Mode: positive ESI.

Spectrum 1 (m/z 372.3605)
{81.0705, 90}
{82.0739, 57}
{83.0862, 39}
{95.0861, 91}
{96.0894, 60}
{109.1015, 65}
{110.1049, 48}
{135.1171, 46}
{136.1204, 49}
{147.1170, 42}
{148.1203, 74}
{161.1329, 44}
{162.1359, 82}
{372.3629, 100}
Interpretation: Low-mass fragments fit 161.1329 C12H17+, 147.1170 C11H15+, 135.1171 C10H15+, 109.1015 C8H13+, 95.0861 C7H11+, 83.0862 C6H11+, 81.0705 C6H9+. Formula: undetermined. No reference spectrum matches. tR 1037 s.

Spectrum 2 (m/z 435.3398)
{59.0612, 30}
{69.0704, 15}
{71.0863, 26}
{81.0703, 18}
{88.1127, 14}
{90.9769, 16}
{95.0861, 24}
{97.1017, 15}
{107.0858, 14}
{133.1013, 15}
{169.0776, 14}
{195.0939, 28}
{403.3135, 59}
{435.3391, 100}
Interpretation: Low-mass fragments fit 133.1013 C10H13+, 107.0858 C8H11+, 97.1017 C7H13+, 95.0861 C7H11+, 88.1127 C5H14N+, 81.0703 C6H9+, 71.0863 C5H11+, 69.0704 C5H9+, 59.0612 C2H7N2+. Formula: undetermined. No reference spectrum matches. tR 1044 s.

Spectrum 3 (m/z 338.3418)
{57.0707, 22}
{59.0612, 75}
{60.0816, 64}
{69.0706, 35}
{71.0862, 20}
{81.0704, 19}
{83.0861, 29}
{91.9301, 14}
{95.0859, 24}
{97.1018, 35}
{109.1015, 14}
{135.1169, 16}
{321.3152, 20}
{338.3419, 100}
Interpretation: Ion C22H44NO+, likely [M+H]+ of C22H43NO; structure open. tR 1029 s.
Annotated peaks: 57.0707 = C4H9+; 60.0816 = C3H10N+; 69.0706 = C5H9+; 71.0862 = C5H11+; 81.0704 = C6H9+; 83.0861 = C6H11+; 95.0859 = C7H11+; 97.1018 = C7H13+; 109.1015 = C8H13+; 135.1169 = C10H15+; 321.3152 = C22H41O+ (loss of NH3); 338.3419 = C22H44NO+ (precursor)

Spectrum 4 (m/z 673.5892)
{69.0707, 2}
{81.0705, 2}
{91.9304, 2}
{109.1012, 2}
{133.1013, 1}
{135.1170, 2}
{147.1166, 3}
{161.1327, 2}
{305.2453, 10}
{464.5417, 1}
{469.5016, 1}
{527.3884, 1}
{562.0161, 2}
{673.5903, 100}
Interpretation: Tentatively the lipid CE 18:1 (C45H78O2, [M+Na]+). tR 1042 s.
Annotated peaks: 69.0707 = C5H9+; 81.0705 = C6H9+; 109.1012 = C8H13+; 133.1013 = C10H13+; 135.1170 = C10H15+; 147.1166 = C11H15+; 161.1327 = C12H17+; 305.2453 = C18H34NaO2+; 469.5016 = C31H65O2+; 673.5903 = C45H78NaO2+ (precursor)

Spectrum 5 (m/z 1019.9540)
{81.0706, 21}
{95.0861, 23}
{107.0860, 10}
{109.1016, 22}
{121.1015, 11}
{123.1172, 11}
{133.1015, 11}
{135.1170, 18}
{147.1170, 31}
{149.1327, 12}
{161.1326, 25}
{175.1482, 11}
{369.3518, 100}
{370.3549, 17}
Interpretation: Low-mass fragments fit 161.1326 C12H17+, 149.1327 C11H17+, 147.1170 C11H15+, 135.1170 C10H15+, 133.1015 C10H13+, 123.1172 C9H15+, 121.1015 C9H13+, 109.1016 C8H13+, 107.0860 C8H11+, 95.0861 C7H11+, 81.0706 C6H9+. Formula: undetermined. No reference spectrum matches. tR 1036 s.

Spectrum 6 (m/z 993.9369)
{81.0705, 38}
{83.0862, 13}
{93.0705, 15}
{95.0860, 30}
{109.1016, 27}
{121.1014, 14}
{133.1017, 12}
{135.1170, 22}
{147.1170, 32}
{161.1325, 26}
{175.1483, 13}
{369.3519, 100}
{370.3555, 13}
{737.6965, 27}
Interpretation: Low-mass fragments fit 161.1325 C12H17+, 147.1170 C11H15+, 135.1170 C10H15+, 133.1017 C10H13+, 121.1014 C9H13+, 109.1016 C8H13+, 95.0860 C7H11+, 93.0705 C7H9+, 83.0862 C6H11+, 81.0705 C6H9+. Formula: undetermined. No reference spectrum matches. tR 1040 s.

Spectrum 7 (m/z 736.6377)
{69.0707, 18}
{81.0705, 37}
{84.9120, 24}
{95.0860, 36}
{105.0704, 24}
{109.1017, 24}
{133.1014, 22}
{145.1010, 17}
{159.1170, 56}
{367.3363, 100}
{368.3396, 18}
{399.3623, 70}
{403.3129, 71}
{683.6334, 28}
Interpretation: Low-mass fragments fit 159.1170 C12H15+, 145.1010 C11H13+, 133.1014 C10H13+, 109.1017 C8H13+, 105.0704 C8H9+, 95.0860 C7H11+, 81.0705 C6H9+, 69.0707 C5H9+. Tentative formulas, best first: C45H87NO4P+, score 0.12. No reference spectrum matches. tR 1042 s.

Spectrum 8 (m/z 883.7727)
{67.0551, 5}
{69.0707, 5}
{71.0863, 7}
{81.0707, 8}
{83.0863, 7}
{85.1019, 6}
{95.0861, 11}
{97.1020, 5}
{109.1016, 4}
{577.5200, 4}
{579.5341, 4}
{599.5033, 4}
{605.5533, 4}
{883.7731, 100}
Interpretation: Ion C55H104NaO6+, likely [M+Na]+ of C55H104O6; structure open. tR 1024 s.
Annotated peaks: 67.0551 = C5H7+; 69.0707 = C5H9+; 71.0863 = C5H11+; 81.0707 = C6H9+; 83.0863 = C6H11+; 85.1019 = C6H13+; 95.0861 = C7H11+; 97.1020 = C7H13+; 109.1016 = C8H13+; 599.5033 = C37H68NaO4+; 883.7731 = C55H104NaO6+ (precursor)

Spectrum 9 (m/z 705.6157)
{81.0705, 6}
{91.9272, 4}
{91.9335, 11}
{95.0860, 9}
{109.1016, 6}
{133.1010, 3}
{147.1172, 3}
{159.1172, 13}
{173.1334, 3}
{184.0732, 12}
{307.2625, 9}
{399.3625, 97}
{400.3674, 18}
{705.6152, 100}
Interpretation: Tentative composition C46H82NaO3+. tR 1043 s.
Annotated peaks: 81.0705 = C6H9+; 95.0860 = C7H11+; 109.1016 = C8H13+; 159.1172 = C12H15+; 307.2625 = C18H36NaO2+; 705.6152 = C46H82NaO3+ (precursor)

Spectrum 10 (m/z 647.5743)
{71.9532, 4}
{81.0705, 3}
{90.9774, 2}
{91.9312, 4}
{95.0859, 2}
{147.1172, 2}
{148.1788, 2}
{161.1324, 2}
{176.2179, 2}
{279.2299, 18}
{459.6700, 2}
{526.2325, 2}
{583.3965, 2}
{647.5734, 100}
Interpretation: Likely Cholesteryl palmitate, CCCCCCCCCCCCCCCC(=O)OC1CCC2(C)C(=CCC3C2CCC2(C)C(C(C)CCCC(C)C)CCC32)C1 or a close isomer (C43H76O2, [M+Na]+). Likely class: Steroids and steroid derivatives. A better scan would help confirm this. tR 1039 s.
Candidates for C43H76O2 [M+Na]+, with the chance of each: Cholesteryl palmitate, CCCCCCCCCCCCCCCC(=O)OC1CCC2(C)C(=CCC3C2CCC2(C)C(C(C)CCCC(C)C)CCC32)C1: 0.41; CCCCCCCCCCCCCCCC(=O)OC=C(C)CCCC(C)C1CCC2C3CCC4CCCCC4(C)C3CCC12C: 0.08; CCCCCCCCCCCCCCCC(=O)OCC12CCCCC1=CCC1C2CCC2(C)C(C(C)CCCC(C)C)CCC12: 0.04; other: 0.47
Annotated peaks: 81.0705 = C6H9+; 95.0859 = C7H11+; 147.1172 = C11H15+; 161.1324 = C12H17+; 279.2299 = C16H32NaO2+; 647.5734 = C43H76NaO2+ (precursor)

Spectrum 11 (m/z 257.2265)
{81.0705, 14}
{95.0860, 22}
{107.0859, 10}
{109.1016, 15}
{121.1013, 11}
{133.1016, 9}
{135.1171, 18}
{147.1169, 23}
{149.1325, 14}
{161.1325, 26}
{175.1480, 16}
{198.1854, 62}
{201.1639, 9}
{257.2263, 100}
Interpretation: Ion formula C19H29+; adduct and structure open. tR 1038 s.
Candidates, with the chance of each: CC12C=CCC1C1CC=C3CCCCC3(C)C1CC2 as [M+H]+: 0.21; Androstenol, CC12C=CCC1C1CCC3CC(O)CCC3(C)C1CC2 as [M+H-H2O]+: 0.07; Androstane-3,17-diol, CC12CCC3C(CCC4CC(O)CCC43C)C1CCC2O as [M+H-2H2O]+: 0.06; CC12CCCC=C1CCC1C2CCC2(C)C(O)CCC12 as [M+H-H2O]+: 0.04; other: 0.62
Annotated peaks: 81.0705 = C6H9+; 95.0860 = C7H11+; 107.0859 = C8H11+; 109.1016 = C8H13+; 121.1013 = C9H13+; 133.1016 = C10H13+; 135.1171 = C10H15+; 147.1169 = C11H15+; 149.1325 = C11H17+; 161.1325 = C12H17+ (loss of C7H12); 175.1480 = C13H19+ (loss of C6H10); 201.1639 = C15H21+ (loss of C4H8); 257.2263 = C19H29+ (precursor)

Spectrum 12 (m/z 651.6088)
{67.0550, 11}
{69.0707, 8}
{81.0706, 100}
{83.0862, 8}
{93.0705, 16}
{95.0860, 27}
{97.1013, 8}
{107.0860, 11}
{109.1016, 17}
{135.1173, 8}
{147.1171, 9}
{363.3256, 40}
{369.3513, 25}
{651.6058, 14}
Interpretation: Tentatively the lipid CE 18:1 (C45H78O2, [M+H]+). tR 1040 s.
Annotated peaks: 67.0550 = C5H7+; 69.0707 = C5H9+; 81.0706 = C6H9+; 83.0862 = C6H11+; 93.0705 = C7H9+; 95.0860 = C7H11+; 97.1013 = C7H13+; 107.0860 = C8H11+; 109.1016 = C8H13+; 135.1173 = C10H15+; 147.1171 = C11H15+; 363.3256 = C24H43O2+; 369.3513 = C27H45+; 651.6058 = C45H79O2+ (precursor)

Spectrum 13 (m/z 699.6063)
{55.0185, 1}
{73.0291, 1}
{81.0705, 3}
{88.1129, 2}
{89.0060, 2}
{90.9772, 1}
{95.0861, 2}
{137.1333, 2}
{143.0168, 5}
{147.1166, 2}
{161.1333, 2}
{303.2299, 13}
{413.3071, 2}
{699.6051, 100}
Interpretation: Ion C47H80NaO2+, likely [M+Na]+ of C47H80O2; structure open. Likely class: Steroids and steroid derivatives. tR 1032 s.
Candidates for C47H80O2 [M+Na]+, with the chance of each: SE 29:1/18:2, CCCCCC=CCC=CCCCCCCCC(=O)OC1CCC2(C)C(=CCC3C2CCC2(C)C(C(C)CCC(CC)C(C)C)CCC32)C1: 0.30; CCCCCC=CCC=CCCCCCCCC(=O)OC1CCC2(C)C3CCC4(C)C(CCC4C(C)CCC(C)C(C)C)C3=CCC2C1C (in silico): 0.04; other: 0.66
Annotated peaks: 55.0185 = C3H3O+; 73.0291 = C3H5O2+; 81.0705 = C6H9+; 95.0861 = C7H11+; 137.1333 = C10H17+; 147.1166 = C11H15+; 161.1333 = C12H17+; 303.2299 = C18H32NaO2+; 699.6051 = C47H80NaO2+ (precursor)

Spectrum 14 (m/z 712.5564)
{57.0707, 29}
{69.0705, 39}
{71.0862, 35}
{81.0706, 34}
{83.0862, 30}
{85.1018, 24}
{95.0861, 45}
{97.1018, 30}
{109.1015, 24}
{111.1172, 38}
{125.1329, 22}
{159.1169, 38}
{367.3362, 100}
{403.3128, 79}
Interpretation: Low-mass fragments fit 159.1169 C12H15+, 125.1329 C9H17+, 111.1172 C8H15+, 109.1015 C8H13+, 97.1018 C7H13+, 95.0861 C7H11+, 85.1018 C6H13+, 83.0862 C6H11+, 81.0706 C6H9+, 71.0862 C5H11+, 69.0705 C5H9+, 57.0707 C4H9+. Formula: undetermined. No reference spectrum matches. tR 1040 s.

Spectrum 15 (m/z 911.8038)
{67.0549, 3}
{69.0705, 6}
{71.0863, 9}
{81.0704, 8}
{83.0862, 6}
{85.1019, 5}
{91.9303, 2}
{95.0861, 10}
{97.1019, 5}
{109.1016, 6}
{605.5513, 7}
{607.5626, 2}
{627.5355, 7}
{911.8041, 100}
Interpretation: Ion C57H108NaO6+, likely [M+Na]+ of C57H108O6; structure open. tR 1041 s.
Annotated peaks: 67.0549 = C5H7+; 69.0705 = C5H9+; 71.0863 = C5H11+; 81.0704 = C6H9+; 83.0862 = C6H11+; 85.1019 = C6H13+; 95.0861 = C7H11+; 97.1019 = C7H13+; 109.1016 = C8H13+; 607.5626 = C37H76NaO4+; 627.5355 = C39H72NaO4+; 911.8041 = C57H108NaO6+ (precursor)

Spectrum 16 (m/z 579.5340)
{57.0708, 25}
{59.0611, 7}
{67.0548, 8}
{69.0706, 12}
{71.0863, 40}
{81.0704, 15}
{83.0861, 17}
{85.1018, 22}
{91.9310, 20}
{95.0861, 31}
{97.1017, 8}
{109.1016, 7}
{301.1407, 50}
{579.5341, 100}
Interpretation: Ion formula C37H71O4+; adduct and structure open. Likely class: Glycerolipids. tR 1028 s.
Annotated peaks: 57.0708 = C4H9+; 67.0548 = C5H7+; 69.0706 = C5H9+; 71.0863 = C5H11+; 81.0704 = C6H9+; 83.0861 = C6H11+; 85.1018 = C6H13+; 95.0861 = C7H11+; 97.1017 = C7H13+; 109.1016 = C8H13+; 579.5341 = C37H71O4+ (precursor)

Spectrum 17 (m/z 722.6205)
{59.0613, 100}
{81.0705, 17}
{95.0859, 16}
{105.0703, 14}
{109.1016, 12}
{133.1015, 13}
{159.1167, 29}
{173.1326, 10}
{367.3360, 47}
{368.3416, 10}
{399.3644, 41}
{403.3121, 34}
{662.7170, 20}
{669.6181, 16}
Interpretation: Low-mass fragments fit 173.1326 C13H17+, 159.1167 C12H15+, 133.1015 C10H13+, 109.1016 C8H13+, 105.0703 C8H9+, 95.0859 C7H11+, 81.0705 C6H9+, 59.0613 C2H7N2+. Formula: undetermined. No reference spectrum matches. tR 1035 s.

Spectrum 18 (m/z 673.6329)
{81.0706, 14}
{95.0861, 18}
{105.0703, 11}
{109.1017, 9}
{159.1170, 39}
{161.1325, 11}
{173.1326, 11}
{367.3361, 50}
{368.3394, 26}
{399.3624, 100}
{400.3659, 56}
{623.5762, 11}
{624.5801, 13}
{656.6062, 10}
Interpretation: Ion C44H82NO3+, likely [M+NH4]+ of C44H78O3; structure open. Likely class: Steroids and steroid derivatives. What was isolated is the M+1 isotope of that ion. tR 1024 s.

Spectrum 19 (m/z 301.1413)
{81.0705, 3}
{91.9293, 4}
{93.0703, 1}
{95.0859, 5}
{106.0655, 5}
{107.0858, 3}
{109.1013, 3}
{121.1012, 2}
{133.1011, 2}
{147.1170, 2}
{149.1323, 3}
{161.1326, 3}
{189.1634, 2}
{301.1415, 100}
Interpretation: Tentative composition C16H22NaO4+. tR 1043 s.
Annotated peaks: 81.0705 = C6H9+; 93.0703 = C7H9+; 95.0859 = C7H11+; 107.0858 = C8H11+; 109.1013 = C8H13+; 121.1012 = C9H13+; 133.1011 = C10H13+; 147.1170 = C11H15+; 149.1323 = C11H17+; 161.1326 = C12H17+; 301.1415 = C16H22NaO4+ (precursor)

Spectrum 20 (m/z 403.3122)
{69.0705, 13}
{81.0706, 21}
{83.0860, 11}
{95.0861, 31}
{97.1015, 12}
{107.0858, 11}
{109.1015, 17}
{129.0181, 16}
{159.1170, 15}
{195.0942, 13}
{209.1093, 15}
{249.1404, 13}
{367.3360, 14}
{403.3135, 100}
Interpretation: Losses from the precursor: HCl to 367.3360. Low-mass fragments fit 159.1170 C12H15+, 109.1015 C8H13+, 107.0858 C8H11+, 97.1015 C7H13+, 95.0861 C7H11+, 83.0860 C6H11+, 81.0706 C6H9+, 69.0705 C5H9+. Formula: undetermined. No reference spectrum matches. tR 1035 s.

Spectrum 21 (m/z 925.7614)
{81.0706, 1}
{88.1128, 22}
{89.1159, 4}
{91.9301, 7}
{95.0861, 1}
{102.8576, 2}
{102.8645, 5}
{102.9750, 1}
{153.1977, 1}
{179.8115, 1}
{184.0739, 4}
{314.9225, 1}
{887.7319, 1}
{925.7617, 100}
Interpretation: Tentative composition C57H106KO6+. This ion alone may not settle the call. tR 1024 s.

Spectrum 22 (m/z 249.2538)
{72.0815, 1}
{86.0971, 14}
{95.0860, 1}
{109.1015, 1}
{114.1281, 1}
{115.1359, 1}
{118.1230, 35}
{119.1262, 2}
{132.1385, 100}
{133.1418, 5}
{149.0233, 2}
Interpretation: Low-mass fragments fit 132.1385 C7H18NO+, 118.1230 C6H16NO+. Formula: undetermined. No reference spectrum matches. tR 1037 s.

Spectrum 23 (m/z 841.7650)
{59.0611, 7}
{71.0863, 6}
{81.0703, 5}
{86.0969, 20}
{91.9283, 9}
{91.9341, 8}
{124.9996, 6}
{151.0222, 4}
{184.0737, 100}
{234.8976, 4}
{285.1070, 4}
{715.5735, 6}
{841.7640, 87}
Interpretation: Low-mass fragments fit 86.0969 C5H12N+, 71.0863 C5H11+, 59.0611 C2H7N2+. Formula: undetermined. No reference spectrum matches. tR 1036 s.

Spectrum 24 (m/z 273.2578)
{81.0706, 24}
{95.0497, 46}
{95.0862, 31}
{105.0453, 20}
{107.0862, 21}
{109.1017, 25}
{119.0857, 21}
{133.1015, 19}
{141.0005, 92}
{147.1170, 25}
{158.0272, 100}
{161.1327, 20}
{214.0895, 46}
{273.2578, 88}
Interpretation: Tentative composition C20H33+. tR 1040 s.
Annotated peaks: 81.0706 = C6H9+; 95.0862 = C7H11+; 107.0862 = C8H11+; 109.1017 = C8H13+; 119.0857 = C9H11+; 133.1015 = C10H13+; 147.1170 = C11H15+; 161.1327 = C12H17+; 273.2578 = C20H33+ (precursor)

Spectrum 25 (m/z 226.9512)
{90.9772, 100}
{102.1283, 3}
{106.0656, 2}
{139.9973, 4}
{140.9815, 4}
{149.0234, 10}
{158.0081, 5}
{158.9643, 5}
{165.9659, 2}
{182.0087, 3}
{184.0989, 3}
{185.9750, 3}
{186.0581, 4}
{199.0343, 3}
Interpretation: Likely salt cluster ion: C3HO4F3Na3+. A better scan would help confirm this. tR 1035 s.

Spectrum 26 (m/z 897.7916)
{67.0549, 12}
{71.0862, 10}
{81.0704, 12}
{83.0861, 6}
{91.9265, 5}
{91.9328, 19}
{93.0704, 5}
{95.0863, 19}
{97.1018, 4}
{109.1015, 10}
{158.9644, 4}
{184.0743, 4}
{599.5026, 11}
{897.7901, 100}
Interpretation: Tentative composition C56H106NaO6+. tR 1033 s.
Annotated peaks: 67.0549 = C5H7+; 71.0862 = C5H11+; 81.0704 = C6H9+; 83.0861 = C6H11+; 93.0704 = C7H9+; 95.0863 = C7H11+; 97.1018 = C7H13+; 109.1015 = C8H13+; 599.5026 = C37H68NaO4+; 897.7901 = C56H106NaO6+ (precursor)

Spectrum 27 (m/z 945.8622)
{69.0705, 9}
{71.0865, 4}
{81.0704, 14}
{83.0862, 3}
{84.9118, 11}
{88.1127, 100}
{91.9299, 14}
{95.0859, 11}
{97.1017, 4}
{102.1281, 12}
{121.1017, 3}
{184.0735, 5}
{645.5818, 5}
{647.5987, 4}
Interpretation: Ion formula C60H114NO6+; adduct and structure open. Likely class: Glycerolipids. What was isolated is the M+1 isotope of that ion. tR 1032 s.

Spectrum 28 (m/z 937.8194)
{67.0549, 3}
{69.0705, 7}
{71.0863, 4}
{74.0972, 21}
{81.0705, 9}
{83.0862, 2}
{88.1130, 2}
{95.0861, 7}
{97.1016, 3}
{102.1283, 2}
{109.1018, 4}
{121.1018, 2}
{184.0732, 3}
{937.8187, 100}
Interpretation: Tentative composition C59H110NaO6+. A better scan would help confirm this. tR 1043 s.
Annotated peaks: 67.0549 = C5H7+; 69.0705 = C5H9+; 71.0863 = C5H11+; 81.0705 = C6H9+; 83.0862 = C6H11+; 95.0861 = C7H11+; 97.1016 = C7H13+; 109.1018 = C8H13+; 121.1018 = C9H13+; 937.8187 = C59H110NaO6+ (precursor)

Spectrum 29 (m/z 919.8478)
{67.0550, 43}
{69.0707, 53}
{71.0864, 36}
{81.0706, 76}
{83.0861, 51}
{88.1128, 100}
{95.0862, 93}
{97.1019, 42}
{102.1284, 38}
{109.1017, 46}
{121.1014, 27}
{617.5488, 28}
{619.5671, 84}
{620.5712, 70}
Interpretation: Tentative composition C57H111N2O6+. This ion alone may not settle the call. tR 1032 s.
Annotated peaks: 67.0550 = C5H7+; 69.0707 = C5H9+; 71.0864 = C5H11+; 81.0706 = C6H9+; 83.0861 = C6H11+; 88.1128 = C5H14N+; 95.0862 = C7H11+; 97.1019 = C7H13+; 102.1284 = C6H16N+; 109.1017 = C8H13+; 121.1014 = C9H13+; 617.5488 = C35H73N2O6+

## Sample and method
Organism or sample type: Homo sapiens
MS platform: Q-Exactive
Preparation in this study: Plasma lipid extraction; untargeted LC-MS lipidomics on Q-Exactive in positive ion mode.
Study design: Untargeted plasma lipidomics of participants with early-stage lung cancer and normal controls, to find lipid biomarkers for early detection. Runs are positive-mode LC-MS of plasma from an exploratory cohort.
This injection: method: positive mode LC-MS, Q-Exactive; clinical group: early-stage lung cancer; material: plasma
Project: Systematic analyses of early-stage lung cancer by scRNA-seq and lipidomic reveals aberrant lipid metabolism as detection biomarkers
